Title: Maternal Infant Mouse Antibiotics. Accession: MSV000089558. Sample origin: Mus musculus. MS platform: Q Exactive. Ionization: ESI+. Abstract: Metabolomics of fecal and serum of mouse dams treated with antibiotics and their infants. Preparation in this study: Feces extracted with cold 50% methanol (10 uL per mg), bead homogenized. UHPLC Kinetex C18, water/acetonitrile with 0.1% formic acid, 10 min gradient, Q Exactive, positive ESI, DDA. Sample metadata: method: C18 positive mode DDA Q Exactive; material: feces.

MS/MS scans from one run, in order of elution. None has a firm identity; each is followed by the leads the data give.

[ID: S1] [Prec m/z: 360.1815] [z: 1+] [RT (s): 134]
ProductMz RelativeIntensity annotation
60.081 2.6
70.066 3.6
72.081 3.9
84.081 1.9
85.029 4.3 C4H5O2+
86.097 3.3
93.070 2.2
95.086 1.7
105.034 38.5 C7H5O+
106.037 2.2
109.101 5.7 C8H13+
116.071 2.5
121.065 2.0
135.081 2.4
139.076 5.1 C8H11O2+
153.091 2.0
163.076 100.0 C10H11O2+
164.079 10.2
181.086 1.6
199.097 4.6 C10H15O4+
216.124 4.4 C10H18NO4+
316.213 2.2
-> Tentatively Di(propylene glycol) dibenzoate, CC(COCC(C)OC(=O)c1ccccc1)OC(=O)c1ccccc1 (C20H22O5, [M+NH4]+). Confidence 0.60.
Structure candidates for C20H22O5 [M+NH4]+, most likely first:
Di(propylene glycol) dibenzoate, CC(COCC(C)OC(=O)c1ccccc1)OC(=O)c1ccccc1 60%
2-(2-benzoyloxypropoxy)propyl benzoate, CC(COC(=O)c1ccccc1)OCC(C)OC(=O)c1ccccc1 14%
2-(1-benzoyloxypropan-2-yloxy)propyl benzoate, CC(COC(=O)c1ccccc1)OC(C)COC(=O)c1ccccc1 6%
3-(3-benzoyloxypropoxy)propyl benzoate, O=C(OCCCOCCCOC(=O)c1ccccc1)c1ccccc1 4%
not listed 16%

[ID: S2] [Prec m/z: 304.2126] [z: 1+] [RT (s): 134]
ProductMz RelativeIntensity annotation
72.081 100.0
86.097 25.8
105.070 12.4 C8H9+
107.086 17.7 C8H11+
133.101 10.6 C10H13+
135.081 15.9 C9H11O+
146.060 11.4
163.076 18.8 C10H11O2+
188.071 95.1
189.074 12.9
193.122 11.7 C12H17O2+
197.045 35.8
202.107 12.5 C9H16NO4+
205.097 60.7
207.138 13.3 C13H19O2+
233.154 21.9 C15H21O2+
241.071 12.1
251.165 18.6 C15H23O3+
269.175 73.4 C15H25O4+
270.179 14.7
286.127 14.6
287.093 12.0
-> Ion formula C15H30NO5+; adduct and structure open. A better scan would help confirm this. Confidence 0.98.

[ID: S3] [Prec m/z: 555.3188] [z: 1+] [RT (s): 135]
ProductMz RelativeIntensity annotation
70.066 5.6 C4H8N+
72.045 2.6
72.081 2.2
84.081 3.3
86.097 1.8
99.092 2.9
100.076 100.0 C5H10NO+
101.079 4.9
112.112 3.3
113.071 3.1
116.071 1.6
129.139 1.5
155.118 17.3 C8H15N2O+
156.121 1.5
171.149 10.1 C9H19N2O+
191.070 2.8
213.123 1.5
225.091 5.1 C15H13O2+
421.213 2.0
537.307 3.6
538.309 2.2
555.320 9.1 C30H43N4O6+ (precursor)
-> Ion C30H43N4O6+, likely [M+H]+ of C30H42N4O6; structure open. A better scan would help confirm this. Confidence 0.84.

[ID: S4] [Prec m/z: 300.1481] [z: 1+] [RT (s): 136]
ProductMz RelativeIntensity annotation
70.065 16.5
81.070 21.8 C6H9+
84.081 61.0
86.097 39.8
89.060 19.5 C4H9O2+
95.086 23.5 C7H11+
130.087 31.8
137.133 23.8 C10H17+
142.123 100.0
146.060 15.2
155.143 14.7 C10H19O+
163.076 19.5 C10H11O2+
169.061 12.5
188.068 39.9
196.170 52.8
241.192 24.6
247.100 27.1 C11H19O4S+
247.133 13.2
265.111 82.8 C11H21O5S+
266.114 15.0
278.051 15.1
283.108 35.8
-> Ion formula probably C11H26NO6S+. A better scan would help confirm this. Confidence 0.72.

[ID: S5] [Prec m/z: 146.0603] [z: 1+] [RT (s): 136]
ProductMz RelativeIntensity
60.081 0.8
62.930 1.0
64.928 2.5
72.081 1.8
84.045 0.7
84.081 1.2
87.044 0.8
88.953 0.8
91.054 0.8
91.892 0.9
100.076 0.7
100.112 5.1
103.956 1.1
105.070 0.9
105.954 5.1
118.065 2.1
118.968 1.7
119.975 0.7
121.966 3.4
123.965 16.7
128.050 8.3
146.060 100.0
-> Ion formula probably C9H8NO+.

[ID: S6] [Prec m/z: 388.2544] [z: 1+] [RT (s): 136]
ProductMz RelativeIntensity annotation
70.065 8.5
71.050 2.7
72.081 6.8
84.081 3.0
86.097 8.3
87.044 4.7 C4H7O2+
89.060 100.0 C4H9O2+ from *CCOCCO
90.063 3.8
95.049 3.7
98.061 2.4
116.071 12.9
118.087 3.6
121.102 2.5
133.086 63.5 C6H13O3+ from *CCOCCOCCO
134.090 4.2
162.056 3.7
163.076 2.7
177.112 15.7 C8H17O4+ from *CCOCCOCCOCCO
221.139 2.4
340.820 2.6
371.228 16.3 C16H35O9+
372.230 3.0
-> Likely Octaethylene glycol, OCCOCCOCCOCCOCCOCCOCCOCCO (C16H34O9, [M+NH4]+). Class: Organooxygen compounds. Confidence 0.87.
Structure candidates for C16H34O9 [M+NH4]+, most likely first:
Octaethylene glycol, OCCOCCOCCOCCOCCOCCOCCOCCO 87%
not listed 13%

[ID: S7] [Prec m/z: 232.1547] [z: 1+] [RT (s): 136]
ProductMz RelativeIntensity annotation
83.049 10.2 C5H7O+
86.097 7.3
95.086 9.2 C7H11+
97.065 8.9 C6H9O+
109.101 7.6 C8H13+
111.081 7.0 C7H11O+
113.060 16.8 C6H9O2+
123.080 9.7 C8H11O+
133.101 96.2 C10H13+
134.105 8.0
135.081 12.4 C9H11O+
135.117 44.5 C10H15+
137.096 11.5 C9H13O+
139.076 9.3 C8H11O2+
146.060 100.0
157.086 15.8 C8H13O3+
179.107 23.0 C11H15O2+
192.066 72.5
197.117 44.2 C11H17O3+
199.096 7.0
214.144 7.2 C11H20NO3+
217.107 8.9
-> Ion C11H22NO4+, likely [M+NH4]+ of C11H18O4; structure open. Confidence 0.92.

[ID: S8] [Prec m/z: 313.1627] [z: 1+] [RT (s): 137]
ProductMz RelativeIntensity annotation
70.066 5.0
72.081 2.0
84.081 1.7
86.097 4.8
91.892 1.2
98.097 1.3
105.034 10.5 C7H5O+
116.071 3.4
121.065 1.1
123.044 1.1
149.060 100.0 C9H9O2+
152.071 1.8
155.118 1.1
169.134 1.1
170.081 2.1
209.027 3.4
215.140 2.9
240.103 1.5
248.901 1.3
295.152 10.0 C14H24NaO5+
296.156 1.1
313.163 71.1 C14H26NaO6+ (precursor)
-> Ion C14H26NaO6+, likely [M+Na]+ of C14H26O6; structure open. Another ion of the same compound would help confirm this. Confidence 0.81.

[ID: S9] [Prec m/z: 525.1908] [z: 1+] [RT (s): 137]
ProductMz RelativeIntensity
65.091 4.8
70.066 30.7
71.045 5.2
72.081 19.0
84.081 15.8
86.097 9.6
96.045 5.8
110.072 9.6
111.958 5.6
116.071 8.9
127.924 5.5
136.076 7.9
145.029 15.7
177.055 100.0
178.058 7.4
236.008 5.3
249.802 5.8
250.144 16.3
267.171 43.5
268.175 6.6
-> Fragments with one fitting formula: 136.076 C8H10NO+, 116.071 C5H10NO2+, 110.072 C5H8N3+, 96.045 C5H6NO+, 86.097 C5H12N+, 84.081 C5H10N+, 72.081 C4H10N+, 70.066 C4H8N+. Commonly read as 84.081 (lysine or pipecolate immonium), 70.066 (proline immonium), though other structures fit. No formula scored well. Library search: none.

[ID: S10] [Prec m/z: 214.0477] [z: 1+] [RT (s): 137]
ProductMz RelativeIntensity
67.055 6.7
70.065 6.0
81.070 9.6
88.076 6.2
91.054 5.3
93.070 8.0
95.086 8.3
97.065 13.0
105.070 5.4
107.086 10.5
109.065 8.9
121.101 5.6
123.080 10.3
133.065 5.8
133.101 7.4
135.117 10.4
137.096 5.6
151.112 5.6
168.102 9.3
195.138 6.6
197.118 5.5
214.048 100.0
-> Ion formula probably C10H9NNaO3+. Another ion of the same compound would help confirm this.

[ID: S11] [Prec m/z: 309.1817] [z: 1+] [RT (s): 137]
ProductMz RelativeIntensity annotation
69.070 4.3 C5H9+
72.081 29.9 C4H10N+
83.049 3.4 C5H7O+
94.065 4.6 C6H8N+
96.045 24.0 C5H6NO+
101.060 3.7 C5H9O2+
114.092 58.0 C6H12NO+
115.095 3.9
116.071 5.5 C5H10NO2+
118.086 5.0 C5H12NO2+
126.092 3.8 C7H12NO+
131.118 57.5 C6H15N2O+
132.121 4.8
134.060 39.1 C8H8NO+
135.063 3.8
137.060 21.9 C8H9O2+
177.055 6.8 C10H9O3+
195.138 5.4 C12H19O2+
209.129 6.2 C11H17N2O2+
250.144 8.6 C14H20NO3+
293.136 3.9
309.181 100.0 C16H25N2O4+ (precursor)
-> Ion C16H25N2O4+, likely [M+H]+ of C16H24N2O4; structure open. Confidence 0.76.
Structure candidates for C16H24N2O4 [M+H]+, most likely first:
COc1cc(CCC(=O)NCCCCNC(C)=O)ccc1O (in silico) 13%
not listed 87%

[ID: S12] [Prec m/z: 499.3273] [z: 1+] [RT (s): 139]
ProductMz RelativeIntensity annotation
70.066 100.0 C4H8N+
72.081 17.1 C4H10N+
84.045 6.7 C4H6NO+
84.081 24.4 C5H10N+
86.097 10.8 C5H12N+
102.055 8.3 C4H8NO2+
110.072 8.8 C5H8N3+
112.112 47.8 C7H14N+
129.066 8.8 C5H9N2O2+
129.139 28.9 C7H17N2+
147.077 10.5 C5H11N2O3+
156.077 10.4 C6H10N3O2+
175.072 7.6 C6H11N2O4+
185.092 11.8 C8H13N2O3+
206.118 38.7 C12H16NO2+
213.087 14.6 C9H13N2O4+
236.129 9.2 C13H18NO3+
253.155 9.4 C13H21N2O3+
277.192 10.0 C16H25N2O2+
306.696 9.4
412.735 6.4
499.329 18.1 C28H43N4O4+ (precursor)
-> Ion formula probably C28H43N4O4+. Confidence 0.59.
Structure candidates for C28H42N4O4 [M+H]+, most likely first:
O=C(CCc1ccccc1O)NCCCNCCCCNCCCNC(=O)CCc1ccccc1O 11%
NCCCN(CCCCN(CCCN)C(=O)CCc1ccc(O)cc1)C(=O)CCc1ccc(O)cc1 (in silico) 5%
NCCCNCCCCN(CCCNC(=O)CCc1ccc(O)cc1)C(=O)CCc1ccc(O)cc1 (in silico) 3%
not listed 81%

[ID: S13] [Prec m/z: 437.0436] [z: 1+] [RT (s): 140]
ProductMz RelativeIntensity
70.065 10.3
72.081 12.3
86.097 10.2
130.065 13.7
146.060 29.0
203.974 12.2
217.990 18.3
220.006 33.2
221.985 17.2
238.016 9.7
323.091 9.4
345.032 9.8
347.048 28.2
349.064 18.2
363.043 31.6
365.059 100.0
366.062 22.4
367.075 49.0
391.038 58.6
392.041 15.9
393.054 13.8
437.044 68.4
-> Precursor loses CO2 to 393.054, CH2O2 to 391.038, C2H2O3 to 363.043. Fragments with one fitting formula: 130.065 C9H8N+, 86.097 C5H12N+, 72.081 C4H10N+, 70.065 C4H8N+. No formula scored well. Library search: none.

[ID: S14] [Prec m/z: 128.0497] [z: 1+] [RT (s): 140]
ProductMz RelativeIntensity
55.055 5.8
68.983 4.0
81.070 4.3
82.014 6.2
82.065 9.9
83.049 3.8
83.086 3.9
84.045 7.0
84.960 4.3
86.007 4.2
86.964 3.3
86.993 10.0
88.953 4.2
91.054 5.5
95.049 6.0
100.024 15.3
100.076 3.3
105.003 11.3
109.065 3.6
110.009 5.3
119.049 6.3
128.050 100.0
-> Ion formula probably C9H6N+. Another ion of the same compound would help confirm this.

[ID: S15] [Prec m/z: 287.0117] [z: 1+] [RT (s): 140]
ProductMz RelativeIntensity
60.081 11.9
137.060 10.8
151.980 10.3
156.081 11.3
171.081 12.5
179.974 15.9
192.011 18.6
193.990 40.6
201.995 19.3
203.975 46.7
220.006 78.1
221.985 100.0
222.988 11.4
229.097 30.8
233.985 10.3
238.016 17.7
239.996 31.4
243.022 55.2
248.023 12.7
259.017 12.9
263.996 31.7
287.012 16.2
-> Likely metal adduct ion. Confidence 0.53.
